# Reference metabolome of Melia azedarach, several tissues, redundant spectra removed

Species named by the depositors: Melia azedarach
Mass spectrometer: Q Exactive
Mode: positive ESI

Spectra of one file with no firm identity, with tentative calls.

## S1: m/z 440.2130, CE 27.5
53.0394	5	C4H5+
55.0187	4	C3H3O+
55.0551	25	C4H7+
67.0550	4	C5H7+
69.0343	9	C4H5O+
69.0707	22	C5H9+
81.0342	18	C5H5O+
81.0704	4
83.0863	81	C6H11+
85.0292	9	C4H5O2+
93.0704	5	C7H9+
97.0290	21	C5H5O2+
99.0445	4
109.0288	27	C6H5O2+
111.0809	34	C7H11O+
121.0651	4
127.0393	20	C6H7O3+
129.0912	8	C7H13O2+
136.0619	9
139.0757	9	C8H11O2+
143.0701	4
157.0861	44	C8H13O3+
157.1224	5	C9H17O2+
175.0967	100	C8H15O4+
265.1065	12
283.1178	58
301.1280	15
319.1379	4
Result: Ion formula probably C18H34NO11+. (p = 0.60)

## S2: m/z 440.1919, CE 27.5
85.0291	4	C4H5O2+
113.0600	7	C6H9O2+
124.0759	7	C7H10NO+
127.0393	5	C6H7O3+
137.0598	100	C8H9O2+
142.0864	11	C7H12NO2+
193.0499	10	C10H9O4+
260.1283	5	C15H18NO3+ (loss of C6H12O6)
278.1388	68	C15H20NO4+ (loss of C6H10O5)
Result: Ion formula probably C21H30NO9+. (p = 0.78)

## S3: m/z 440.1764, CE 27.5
53.0396	5	C4H5+
57.0342	3
59.0500	8	C3H7O+
69.0343	26	C4H5O+
73.0291	8	C3H5O2+
81.0343	13	C5H5O+
83.0498	11	C5H7O+
85.0291	51	C4H5O2+
87.0446	19	C4H7O2+
97.0289	22	C5H5O2+
99.0444	10	C5H7O2+
101.0600	3
109.0289	38	C6H5O2+
111.0444	64	C6H7O2+
127.0392	40	C6H7O3+
129.0548	35	C6H9O3+
139.0392	13	C7H7O3+
145.0497	18	C6H9O4+
157.0497	62	C7H9O4+
175.0604	47	C7H11O5+
229.0711	5	C10H13O6+
247.0816	4	C10H15O7+ (loss of C7H15NO5)
283.0815	14
301.0918	100
319.1025	29	C13H19O9+ (loss of C4H11NO3)
Result: Likely formula C17H26O12 ([M+NH4]+, ion C17H30NO12+). (p = 0.81)
